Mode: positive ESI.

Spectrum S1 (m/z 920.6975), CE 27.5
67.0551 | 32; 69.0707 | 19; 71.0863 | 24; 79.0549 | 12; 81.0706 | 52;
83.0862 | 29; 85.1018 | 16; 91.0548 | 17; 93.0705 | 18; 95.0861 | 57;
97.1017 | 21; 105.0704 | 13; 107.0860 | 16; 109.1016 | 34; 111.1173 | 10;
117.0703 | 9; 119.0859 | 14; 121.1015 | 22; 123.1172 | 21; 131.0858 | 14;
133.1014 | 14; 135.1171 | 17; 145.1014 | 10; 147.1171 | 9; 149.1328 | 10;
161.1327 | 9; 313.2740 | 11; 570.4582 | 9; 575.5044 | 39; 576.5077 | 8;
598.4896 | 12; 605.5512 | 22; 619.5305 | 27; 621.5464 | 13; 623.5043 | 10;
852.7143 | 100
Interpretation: Low-mass fragments fit 161.1327 C12H17+, 147.1171 C11H15+, 145.1014 C11H13+, 133.1014 C10H13+, 131.0858 C10H11+, 119.0859 C9H11+, 117.0703 C9H9+, 111.1173 C8H15+, 109.1016 C8H13+, 107.0860 C8H11+, 105.0704 C8H9+, 97.1017 C7H13+, 95.0861 C7H11+, 93.0705 C7H9+, 91.0548 C7H7+, 85.1018 C6H13+, 83.0862 C6H11+, 81.0706 C6H9+, 79.0549 C6H7+, 71.0863 C5H11+, 69.0707 C5H9+, 67.0551 C5H7+. Formula: undetermined. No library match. The spectrum may be mixed. Retention time: 19.3 min.

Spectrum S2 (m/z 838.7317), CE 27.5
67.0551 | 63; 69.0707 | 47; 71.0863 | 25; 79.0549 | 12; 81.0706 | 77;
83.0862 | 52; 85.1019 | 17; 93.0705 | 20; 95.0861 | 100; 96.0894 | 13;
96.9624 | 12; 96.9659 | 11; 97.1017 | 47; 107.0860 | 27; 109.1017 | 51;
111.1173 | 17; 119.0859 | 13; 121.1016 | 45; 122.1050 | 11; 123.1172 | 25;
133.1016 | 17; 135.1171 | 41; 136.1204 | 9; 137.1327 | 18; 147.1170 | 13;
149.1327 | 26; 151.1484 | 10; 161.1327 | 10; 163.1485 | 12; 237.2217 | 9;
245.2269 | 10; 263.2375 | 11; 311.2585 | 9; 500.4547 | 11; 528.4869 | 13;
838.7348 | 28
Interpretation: Ion formula probably C54H96NO5+. This ion alone may not settle the call. Estimated probability 0.78. Retention time: 19.4 min.
Peak assignments: 67.0551 C5H7+ | 69.0707 C5H9+ | 71.0863 C5H11+ | 79.0549 C6H7+ | 81.0706 C6H9+ | 83.0862 C6H11+ | 85.1019 C6H13+ | 93.0705 C7H9+ | 95.0861 C7H11+ | 97.1017 C7H13+ | 107.0860 C8H11+ | 109.1017 C8H13+ | 111.1173 C8H15+ | 119.0859 C9H11+ | 133.1016 C10H13+ | 137.1327 C10H17+ | 147.1170 C11H15+ | 151.1484 C11H19+ | 161.1327 C12H17+ | 163.1485 C12H19+ | 237.2217 C16H29O+ | 245.2269 C18H29+ | 263.2375 C18H31O+ | 311.2585 C19H35O3+ | 838.7348 C54H96NO5+ (precursor)

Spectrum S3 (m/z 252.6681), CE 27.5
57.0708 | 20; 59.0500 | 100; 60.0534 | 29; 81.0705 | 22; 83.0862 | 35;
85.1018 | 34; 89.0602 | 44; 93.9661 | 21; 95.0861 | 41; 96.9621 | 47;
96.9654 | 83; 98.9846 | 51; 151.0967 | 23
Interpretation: Formula: undetermined. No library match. Retention time: 19.5 min.

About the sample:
Species: Homo sapiens
Acquired on: Thermo Q Exactive Orbitrap
Study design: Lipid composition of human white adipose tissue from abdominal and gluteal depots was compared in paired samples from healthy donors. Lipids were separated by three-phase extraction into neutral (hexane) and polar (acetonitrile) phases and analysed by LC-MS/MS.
Clinical group: healthy
Material: adipose tissue
Extract: hexane phase (neutral lipids)
This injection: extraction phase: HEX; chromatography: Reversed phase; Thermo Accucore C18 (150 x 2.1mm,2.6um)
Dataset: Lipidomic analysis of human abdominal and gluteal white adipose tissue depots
